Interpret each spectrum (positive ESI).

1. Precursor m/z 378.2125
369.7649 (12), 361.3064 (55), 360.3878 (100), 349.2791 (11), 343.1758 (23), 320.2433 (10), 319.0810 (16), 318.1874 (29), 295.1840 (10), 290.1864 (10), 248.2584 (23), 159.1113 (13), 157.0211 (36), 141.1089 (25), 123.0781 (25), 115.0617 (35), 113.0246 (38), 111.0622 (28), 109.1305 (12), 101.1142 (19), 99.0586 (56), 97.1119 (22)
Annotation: Losses from the precursor: H2O + NH3 to 343.1758. Tentative composition C17H32NO8+. This scan alone may not settle the call. tR 962 s.

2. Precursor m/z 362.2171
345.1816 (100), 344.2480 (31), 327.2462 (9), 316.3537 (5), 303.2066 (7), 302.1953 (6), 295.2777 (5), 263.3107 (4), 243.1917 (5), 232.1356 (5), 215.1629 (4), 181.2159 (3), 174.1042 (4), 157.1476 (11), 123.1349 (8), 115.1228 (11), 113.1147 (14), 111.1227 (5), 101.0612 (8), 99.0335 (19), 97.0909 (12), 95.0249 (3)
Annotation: Ion formula C17H32NO7+; adduct and structure open. This scan alone may not settle the call. tR 963 s.

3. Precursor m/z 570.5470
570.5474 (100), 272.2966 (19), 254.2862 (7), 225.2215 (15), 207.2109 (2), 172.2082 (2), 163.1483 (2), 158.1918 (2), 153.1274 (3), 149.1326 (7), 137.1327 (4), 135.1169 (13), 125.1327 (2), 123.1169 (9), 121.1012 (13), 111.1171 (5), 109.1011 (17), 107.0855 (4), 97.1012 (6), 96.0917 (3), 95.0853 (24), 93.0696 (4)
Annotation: Fragments with one fitting formula: 149.1326 C11H17+, 135.1169 C10H15+, 123.1169 C9H15+, 121.1012 C9H13+, 111.1171 C8H15+, 109.1011 C8H13+, 97.1012 C7H13+, 95.0853 C7H11+. No confident formula. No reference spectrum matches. tR 969 s.

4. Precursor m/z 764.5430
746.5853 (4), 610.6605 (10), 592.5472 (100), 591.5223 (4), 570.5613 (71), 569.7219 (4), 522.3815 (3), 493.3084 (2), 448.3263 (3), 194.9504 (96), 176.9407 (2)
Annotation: Tentative composition C40H79NO10P+. This scan alone may not settle the call. tR 970 s.

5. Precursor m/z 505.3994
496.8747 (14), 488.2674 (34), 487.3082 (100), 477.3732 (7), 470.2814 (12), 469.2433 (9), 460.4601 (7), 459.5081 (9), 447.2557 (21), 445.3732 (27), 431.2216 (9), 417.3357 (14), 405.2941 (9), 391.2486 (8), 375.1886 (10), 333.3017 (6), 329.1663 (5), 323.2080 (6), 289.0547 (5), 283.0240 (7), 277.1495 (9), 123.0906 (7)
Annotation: Tentative composition C30H53N2O4+. This scan alone may not settle the call. tR 976 s.

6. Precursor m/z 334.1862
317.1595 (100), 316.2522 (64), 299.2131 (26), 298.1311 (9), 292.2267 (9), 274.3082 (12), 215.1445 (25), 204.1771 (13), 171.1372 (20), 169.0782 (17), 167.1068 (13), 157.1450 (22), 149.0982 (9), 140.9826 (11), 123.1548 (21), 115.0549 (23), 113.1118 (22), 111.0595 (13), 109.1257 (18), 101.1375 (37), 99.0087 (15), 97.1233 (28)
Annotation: Losses from the precursor: NH3 to 317.1595. Fragments with one fitting formula: 157.1450 C7H17N4+. No confident formula. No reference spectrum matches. tR 977 s.

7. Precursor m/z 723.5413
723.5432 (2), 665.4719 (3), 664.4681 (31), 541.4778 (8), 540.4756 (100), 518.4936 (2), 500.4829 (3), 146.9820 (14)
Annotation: Losses from the precursor: C3H9N to 664.4681. Peaks explained: 664.4681 C36H68NNaO6P+, 146.9820 C2H5NaO4P+. Tentatively the lipid SM 34:2;O2 (C39H77N2O6P, [M+Na]+). Estimated probability 0.54. tR 982 s.

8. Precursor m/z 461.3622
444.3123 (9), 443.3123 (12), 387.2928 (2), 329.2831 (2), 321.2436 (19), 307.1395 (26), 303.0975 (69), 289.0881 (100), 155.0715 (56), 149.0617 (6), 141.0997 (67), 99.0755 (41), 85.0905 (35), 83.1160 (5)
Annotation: Tentative composition C29H49O4+. This scan alone may not settle the call. Some main peaks are unassigned, so the spectrum may be mixed. tR 995 s.

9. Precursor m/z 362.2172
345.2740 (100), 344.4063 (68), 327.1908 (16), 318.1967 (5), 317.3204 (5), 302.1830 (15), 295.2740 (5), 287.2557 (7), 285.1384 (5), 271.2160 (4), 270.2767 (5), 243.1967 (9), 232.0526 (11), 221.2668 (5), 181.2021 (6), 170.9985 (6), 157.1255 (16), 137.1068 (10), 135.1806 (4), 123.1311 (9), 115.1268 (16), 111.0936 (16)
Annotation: Ion formula C17H32NO7+; adduct and structure open. This scan alone may not settle the call. tR 996 s.

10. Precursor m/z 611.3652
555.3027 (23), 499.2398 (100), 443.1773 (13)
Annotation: Losses from the precursor: C4H8 to 555.3027. Tentative composition C40H52O3P+. Class: Benzene and substituted derivatives. Estimated probability 0.66. tR 996 s.
Structure candidates for C40H51O3P [M+H]+, most likely first: CC(C)(C)c1ccc(OP(Oc2ccc(-c3ccccc3)cc2)Oc2ccc(C(C)(C)C)cc2C(C)(C)C)c(C(C)(C)C)c1 (in silico) (0.10); none of these (0.90)

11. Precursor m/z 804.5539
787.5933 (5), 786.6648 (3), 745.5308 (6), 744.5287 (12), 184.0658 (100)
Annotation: Tentative composition C46H79NO8P+. This scan alone may not settle the call. tR 1003 s.

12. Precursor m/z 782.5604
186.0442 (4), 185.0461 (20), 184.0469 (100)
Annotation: Tentative composition C44H79NO8P+. The selected precursor is its M+2 isotope peak. tR 1016 s.

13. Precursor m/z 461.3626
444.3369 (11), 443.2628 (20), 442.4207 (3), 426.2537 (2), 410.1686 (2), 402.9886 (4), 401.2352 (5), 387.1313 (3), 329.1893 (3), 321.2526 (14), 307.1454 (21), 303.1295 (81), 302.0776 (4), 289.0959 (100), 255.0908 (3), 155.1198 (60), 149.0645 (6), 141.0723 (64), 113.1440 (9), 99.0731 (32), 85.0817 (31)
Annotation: Tentative composition C29H49O4+. This scan alone may not settle the call. Some main peaks are unassigned, so the spectrum may be mixed. tR 1017 s.

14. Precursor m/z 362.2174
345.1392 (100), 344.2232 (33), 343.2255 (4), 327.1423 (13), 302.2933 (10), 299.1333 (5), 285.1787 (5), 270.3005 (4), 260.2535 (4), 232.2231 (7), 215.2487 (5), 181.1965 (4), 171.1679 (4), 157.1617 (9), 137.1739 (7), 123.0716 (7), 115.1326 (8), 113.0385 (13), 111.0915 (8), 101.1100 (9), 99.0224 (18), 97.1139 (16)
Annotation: Tentative composition C17H32NO7+. This scan alone may not settle the call. tR 1023 s.

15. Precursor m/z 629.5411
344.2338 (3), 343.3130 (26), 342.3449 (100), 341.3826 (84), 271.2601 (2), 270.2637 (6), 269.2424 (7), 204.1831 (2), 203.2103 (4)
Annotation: Tentative composition C41H71O4+. The selected precursor is its M+2 isotope peak. tR 1029 s.

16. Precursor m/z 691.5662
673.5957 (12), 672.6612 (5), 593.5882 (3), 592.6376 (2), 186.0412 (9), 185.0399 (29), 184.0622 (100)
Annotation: Reads as inorganic or metal-containing ion. This scan alone may not settle the call. Estimated probability 0.61. tR 1032 s.

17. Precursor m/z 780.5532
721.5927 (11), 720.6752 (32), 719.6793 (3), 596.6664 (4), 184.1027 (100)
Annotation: Tentative composition C44H79NO8P+. tR 1036 s.

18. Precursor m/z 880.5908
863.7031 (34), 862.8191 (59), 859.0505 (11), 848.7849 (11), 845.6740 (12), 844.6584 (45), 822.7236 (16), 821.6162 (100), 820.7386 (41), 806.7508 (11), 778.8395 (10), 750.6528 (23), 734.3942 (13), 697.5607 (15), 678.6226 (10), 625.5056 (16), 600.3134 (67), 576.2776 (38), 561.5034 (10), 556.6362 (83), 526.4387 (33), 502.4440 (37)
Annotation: Tentative composition C45H87NO13P+. This scan alone may not settle the call. tR 1041 s.

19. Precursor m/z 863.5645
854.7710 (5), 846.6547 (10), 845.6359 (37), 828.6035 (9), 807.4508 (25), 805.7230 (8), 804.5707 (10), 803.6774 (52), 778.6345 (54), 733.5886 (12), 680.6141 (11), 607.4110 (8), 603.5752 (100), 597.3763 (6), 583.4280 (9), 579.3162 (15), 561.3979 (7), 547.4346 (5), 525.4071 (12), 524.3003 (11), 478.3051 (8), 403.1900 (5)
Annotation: Tentative composition C45H84O13P+. This scan alone may not settle the call. tR 1044 s.

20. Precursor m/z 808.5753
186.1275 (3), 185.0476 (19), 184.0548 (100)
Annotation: Tentative composition C46H81NO8P+. The selected precursor is its M+2 isotope peak. tR 1047 s.

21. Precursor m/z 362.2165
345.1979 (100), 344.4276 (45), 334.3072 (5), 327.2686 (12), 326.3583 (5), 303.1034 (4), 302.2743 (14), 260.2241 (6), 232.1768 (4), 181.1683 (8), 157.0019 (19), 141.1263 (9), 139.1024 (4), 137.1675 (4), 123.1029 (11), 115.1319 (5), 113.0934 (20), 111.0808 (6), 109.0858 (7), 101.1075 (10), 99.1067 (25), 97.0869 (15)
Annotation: Ion formula C17H32NO7+; adduct and structure open. This scan alone may not settle the call. tR 1051 s.

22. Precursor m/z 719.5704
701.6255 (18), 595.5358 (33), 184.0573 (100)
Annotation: Tentative composition C39H80N2O7P+. This scan alone may not settle the call. tR 1057 s.

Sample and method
Instrument: LTQ Velos ETD
Method: LC-MS/MS lipidomics positive mode
Run type: pooled QC
Title: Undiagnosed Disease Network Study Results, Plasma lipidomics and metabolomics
